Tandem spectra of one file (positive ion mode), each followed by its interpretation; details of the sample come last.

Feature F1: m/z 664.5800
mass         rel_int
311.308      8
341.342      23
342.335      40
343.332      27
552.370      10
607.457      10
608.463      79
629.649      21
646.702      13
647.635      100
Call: Ion formula probably C41H76NO5+. The selected precursor is its M+2 isotope peak. Retention 60.5 min.

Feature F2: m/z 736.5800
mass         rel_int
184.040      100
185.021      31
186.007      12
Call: Ion formula probably C40H83NO8P+. A better scan would help confirm this. Retention 58.5 min.

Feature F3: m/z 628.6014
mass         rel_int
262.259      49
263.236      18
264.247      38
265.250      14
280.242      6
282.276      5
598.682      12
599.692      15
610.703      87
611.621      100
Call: Ion formula C42H78NO2+; adduct and structure open. A better scan would help confirm this. Much of the strong signal is not assigned to this ion. Retention 61.0 min.

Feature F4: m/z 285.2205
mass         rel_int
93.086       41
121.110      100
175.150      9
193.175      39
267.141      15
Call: Ion formula C20H29O+; adduct and structure open. A better scan would help confirm this. Much of the strong signal is not assigned to this ion. Retention 60.2 min.

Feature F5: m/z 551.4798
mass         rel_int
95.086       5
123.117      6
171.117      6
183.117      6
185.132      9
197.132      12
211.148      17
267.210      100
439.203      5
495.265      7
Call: Ion formula probably C38H63O2+. Retention 60.9 min.
Fragment ions: 267.210: C20H27+ | 211.148: C16H19+ | 197.132: C15H17+ | 185.132: C14H17+ | 183.117: C14H15+ | 171.117: C13H15+ | 123.117: C9H15+ | 95.086: C7H11+
Ranked candidates for C38H62O2 [M+H]+: CCCCCCCCCCCCCCCCCC(=O)OCC=C(C)C=CC=C(C)C=CC1=C(C)C=CCC1(C)C (in silico) (0.18) | not listed (0.82)

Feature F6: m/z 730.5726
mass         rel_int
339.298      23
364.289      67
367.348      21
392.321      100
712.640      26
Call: Ion formula C41H81NO7P+; adduct and structure open. Class: Glycerophospholipids. A better scan would help confirm this. Retention 60.9 min.

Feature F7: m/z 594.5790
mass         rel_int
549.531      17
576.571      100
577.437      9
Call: Ion formula probably C38H76NO3+. Retention 60.6 min.
Fragment ions: 576.571: C38H74NO2+

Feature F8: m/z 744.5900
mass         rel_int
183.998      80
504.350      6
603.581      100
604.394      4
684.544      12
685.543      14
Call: Ion formula probably C42H83NO7P+. A better scan would help confirm this. Retention 59.3 min.

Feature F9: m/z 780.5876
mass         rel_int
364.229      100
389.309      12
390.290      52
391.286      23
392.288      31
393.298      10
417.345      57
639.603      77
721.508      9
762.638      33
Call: Ion formula probably C45H83NO7P+. Retention 59.1 min.

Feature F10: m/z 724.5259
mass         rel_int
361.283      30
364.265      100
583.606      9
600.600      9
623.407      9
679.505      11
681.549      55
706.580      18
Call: Ion formula probably C41H75NO7P+. Retention 58.8 min.
Fragment ions: 679.505: C40H72O6P+ | 623.407: C35H60O7P+ | 364.265: C25H34NO+

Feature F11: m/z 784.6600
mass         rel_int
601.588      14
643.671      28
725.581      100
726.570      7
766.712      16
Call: Ion formula C46H90NO8+; adduct and structure open. A better scan would help confirm this. Retention 60.2 min.

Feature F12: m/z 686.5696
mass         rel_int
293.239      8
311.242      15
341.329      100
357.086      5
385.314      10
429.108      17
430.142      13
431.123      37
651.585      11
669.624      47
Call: Ion formula probably C43H76NO5+. A better scan would help confirm this. Much of the strong signal is not assigned to this ion. Retention 59.8 min.

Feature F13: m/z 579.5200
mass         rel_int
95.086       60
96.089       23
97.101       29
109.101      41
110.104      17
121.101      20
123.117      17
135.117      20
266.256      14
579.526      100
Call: Low-mass fragments fit 135.117 C10H15+, 123.117 C9H15+, 121.101 C9H13+, 109.101 C8H13+, 97.101 C7H13+, 95.086 C7H11+. Retention 60.1 min.

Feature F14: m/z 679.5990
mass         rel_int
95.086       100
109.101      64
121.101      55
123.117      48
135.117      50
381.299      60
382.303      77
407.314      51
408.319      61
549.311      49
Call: Low-mass fragments fit 135.117 C10H15+, 123.117 C9H15+, 121.101 C9H13+, 109.101 C8H13+, 95.086 C7H11+. Retention 60.6 min.

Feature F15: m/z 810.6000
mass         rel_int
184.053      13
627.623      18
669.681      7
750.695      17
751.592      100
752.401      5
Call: Ion formula probably C46H85NO8P+. Retention 59.3 min.

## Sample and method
Sample origin: Mus musculus
Acquired on: LTQ Orbitrap Velos
Method: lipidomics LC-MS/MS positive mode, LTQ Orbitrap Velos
Material: lung
Time: 1 days
Treatment: mock infection (PBS)
Study: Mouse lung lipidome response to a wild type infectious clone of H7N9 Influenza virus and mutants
